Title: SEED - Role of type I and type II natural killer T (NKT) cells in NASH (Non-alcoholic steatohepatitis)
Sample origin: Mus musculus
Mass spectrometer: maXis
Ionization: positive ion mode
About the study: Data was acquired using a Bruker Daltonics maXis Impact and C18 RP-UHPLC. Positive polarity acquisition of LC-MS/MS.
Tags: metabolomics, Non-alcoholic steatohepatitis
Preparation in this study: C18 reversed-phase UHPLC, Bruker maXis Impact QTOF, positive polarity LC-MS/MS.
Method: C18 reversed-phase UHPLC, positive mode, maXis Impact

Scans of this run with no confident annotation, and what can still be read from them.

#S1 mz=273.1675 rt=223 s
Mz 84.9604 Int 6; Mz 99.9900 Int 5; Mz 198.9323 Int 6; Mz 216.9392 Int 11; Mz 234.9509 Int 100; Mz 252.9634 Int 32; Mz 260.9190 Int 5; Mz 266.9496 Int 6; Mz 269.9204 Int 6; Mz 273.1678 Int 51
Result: Likely inorganic or metal-containing ion.

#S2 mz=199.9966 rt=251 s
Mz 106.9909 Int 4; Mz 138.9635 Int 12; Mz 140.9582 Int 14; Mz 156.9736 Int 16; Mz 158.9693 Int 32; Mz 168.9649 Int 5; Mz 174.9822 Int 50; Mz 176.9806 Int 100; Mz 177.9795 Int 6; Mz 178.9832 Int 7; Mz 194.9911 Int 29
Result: Likely inorganic or metal-containing ion.

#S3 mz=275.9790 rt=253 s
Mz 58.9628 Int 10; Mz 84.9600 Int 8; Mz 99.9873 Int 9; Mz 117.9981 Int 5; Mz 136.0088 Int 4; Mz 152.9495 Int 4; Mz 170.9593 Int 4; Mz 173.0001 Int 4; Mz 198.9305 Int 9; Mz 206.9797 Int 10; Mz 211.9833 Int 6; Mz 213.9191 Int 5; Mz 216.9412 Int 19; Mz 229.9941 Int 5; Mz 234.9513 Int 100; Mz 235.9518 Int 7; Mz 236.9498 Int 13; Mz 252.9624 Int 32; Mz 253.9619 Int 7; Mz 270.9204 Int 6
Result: Likely inorganic or metal-containing ion.

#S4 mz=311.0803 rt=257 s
Mz 92.0505 Int 23 = C6H6N+ (*c1ccc(N)cc1); Mz 108.0449 Int 41 = C6H6NO+; Mz 141.0527 Int 5; Mz 154.0606 Int 13 = C6H8N3O2+ (*Nc1cc(OC)nc(OC)n1); Mz 155.0693 Int 7; Mz 156.0113 Int 41 = C6H6NO2S+ (*S(=O)(=O)c1ccc(N)cc1); Mz 156.0768 Int 100 = C6H10N3O2+ (*Nc1cc(OC)nc(OC)n1); Mz 157.0798 Int 11; Mz 173.0574 Int 11 = C9H7N3O+•; Mz 218.0214 Int 7; Mz 245.1029 Int 11 = C12H13N4O2+ loss of H2O2S; Mz 311.0814 Int 17 = C12H15N4O4S+ (precursor)
Result: Likely Sulfadimethoxine, COc1cc(NS(=O)(=O)c2ccc(N)cc2)nc(OC)n1 (C12H14N4O4S, [M+H]+). Likely class: Benzene and substituted derivatives.
Candidates for C12H14N4O4S [M+H]+, with the chance of each: Sulfadimethoxine, COc1cc(NS(=O)(=O)c2ccc(N)cc2)nc(OC)n1: 79% | sulphamoprine, COc1cc(OC)nc(NS(=O)(=O)c2ccc(N)cc2)n1: 9% | Sulfadoxine, COc1ncnc(NS(=O)(=O)c2ccc(N)cc2)c1OC: 5% | none of these: 7%

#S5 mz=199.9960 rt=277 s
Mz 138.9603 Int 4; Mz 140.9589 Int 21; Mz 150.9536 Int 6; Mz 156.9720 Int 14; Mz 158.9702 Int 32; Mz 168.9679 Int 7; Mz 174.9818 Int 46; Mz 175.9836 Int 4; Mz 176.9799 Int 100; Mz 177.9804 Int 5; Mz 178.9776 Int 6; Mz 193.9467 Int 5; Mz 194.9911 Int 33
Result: Likely inorganic or metal-containing ion.

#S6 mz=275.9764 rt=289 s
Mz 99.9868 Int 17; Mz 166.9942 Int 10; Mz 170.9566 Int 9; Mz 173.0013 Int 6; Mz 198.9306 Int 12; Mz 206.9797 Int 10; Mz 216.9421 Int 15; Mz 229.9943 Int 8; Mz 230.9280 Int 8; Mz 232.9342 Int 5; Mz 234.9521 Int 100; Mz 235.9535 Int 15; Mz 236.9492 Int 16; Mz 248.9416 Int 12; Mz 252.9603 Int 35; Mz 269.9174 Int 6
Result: Likely inorganic or metal-containing ion.

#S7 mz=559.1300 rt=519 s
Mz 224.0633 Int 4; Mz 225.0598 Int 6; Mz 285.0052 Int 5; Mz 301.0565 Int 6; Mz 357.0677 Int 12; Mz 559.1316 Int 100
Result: Likely siloxane background ion. A better scan would help confirm this.

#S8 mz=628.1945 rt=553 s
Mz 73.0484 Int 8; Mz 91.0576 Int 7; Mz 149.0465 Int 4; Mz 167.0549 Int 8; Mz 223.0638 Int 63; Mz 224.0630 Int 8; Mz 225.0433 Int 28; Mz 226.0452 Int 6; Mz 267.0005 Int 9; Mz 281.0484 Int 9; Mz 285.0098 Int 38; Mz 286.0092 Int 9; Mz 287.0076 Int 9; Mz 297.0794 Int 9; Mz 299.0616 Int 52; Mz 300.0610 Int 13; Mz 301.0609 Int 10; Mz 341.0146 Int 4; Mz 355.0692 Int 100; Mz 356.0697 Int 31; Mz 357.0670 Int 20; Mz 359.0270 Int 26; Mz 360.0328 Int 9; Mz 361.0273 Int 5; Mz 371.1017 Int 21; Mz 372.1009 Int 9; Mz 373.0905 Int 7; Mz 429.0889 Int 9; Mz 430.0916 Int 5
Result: Likely siloxane background ion.

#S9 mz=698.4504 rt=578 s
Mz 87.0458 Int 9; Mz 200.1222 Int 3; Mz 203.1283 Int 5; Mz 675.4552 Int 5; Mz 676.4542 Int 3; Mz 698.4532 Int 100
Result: Likely siloxane background ion. A better scan would help confirm this.

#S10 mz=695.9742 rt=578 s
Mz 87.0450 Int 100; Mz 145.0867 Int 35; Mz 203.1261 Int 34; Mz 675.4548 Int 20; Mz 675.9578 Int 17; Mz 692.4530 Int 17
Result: No confident match or formula.

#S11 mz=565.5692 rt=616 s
Mz 90.9778 Int 7; Mz 158.9650 Int 9; Mz 226.9507 Int 11; Mz 281.2957 Int 15 = C18H37N2+; Mz 282.2798 Int 100 = C18H36NO+; Mz 283.2818 Int 16; Mz 299.3028 Int 24; Mz 300.3069 Int 6; Mz 309.3235 Int 13; Mz 310.2430 Int 5; Mz 310.3102 Int 72 = C20H40NO+; Mz 311.3118 Int 22; Mz 327.3362 Int 29 = C20H43N2O+; Mz 328.3387 Int 8; Mz 562.3277 Int 6; Mz 563.3513 Int 5; Mz 563.3796 Int 5; Mz 565.5695 Int 11 = C36H73N2O2+ (precursor)
Result: Best ion formula, uncertain: C36H73N2O2+. The call may need more than this one scan.
Candidates for C36H72N2O2 [M+H]+, with the chance of each: N-[2-(hexadecanoylamino)ethyl]octadecanamide, CCCCCCCCCCCCCCCCCC(=O)NCCNC(=O)CCCCCCCCCCCCCCC: 10% | CCCCCCCCCCCCCCCC(=O)NCCN(CC)C(=O)CCCCCCCCCCCCCCC (in silico): 4% | none of these: 86%

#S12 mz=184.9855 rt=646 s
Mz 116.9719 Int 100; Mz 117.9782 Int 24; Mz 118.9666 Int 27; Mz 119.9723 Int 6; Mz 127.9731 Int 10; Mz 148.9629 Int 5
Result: Likely inorganic or metal-containing ion.

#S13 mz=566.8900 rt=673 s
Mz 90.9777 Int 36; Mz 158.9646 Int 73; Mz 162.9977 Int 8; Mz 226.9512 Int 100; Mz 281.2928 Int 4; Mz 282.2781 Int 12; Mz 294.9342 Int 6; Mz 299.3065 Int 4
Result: Likely inorganic or metal-containing ion.

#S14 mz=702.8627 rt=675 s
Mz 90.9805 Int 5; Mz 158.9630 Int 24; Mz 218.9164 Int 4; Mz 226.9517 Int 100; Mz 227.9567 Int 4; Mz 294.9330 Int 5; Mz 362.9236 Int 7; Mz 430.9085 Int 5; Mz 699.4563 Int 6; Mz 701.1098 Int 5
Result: Probably not a sample metabolite as such: salt cluster ion, C7H14O21P2Na9+. A better scan would help confirm this.

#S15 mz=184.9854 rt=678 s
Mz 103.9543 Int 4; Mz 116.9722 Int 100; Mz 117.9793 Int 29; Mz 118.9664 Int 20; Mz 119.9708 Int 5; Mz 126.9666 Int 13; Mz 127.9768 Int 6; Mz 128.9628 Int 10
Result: Likely inorganic or metal-containing ion.

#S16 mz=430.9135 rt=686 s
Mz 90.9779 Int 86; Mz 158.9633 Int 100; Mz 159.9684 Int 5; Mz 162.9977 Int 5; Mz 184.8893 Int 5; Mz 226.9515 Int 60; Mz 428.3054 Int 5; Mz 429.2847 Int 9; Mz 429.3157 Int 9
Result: Probably not a sample metabolite as such: salt cluster ion, C6H6O12Na7+.
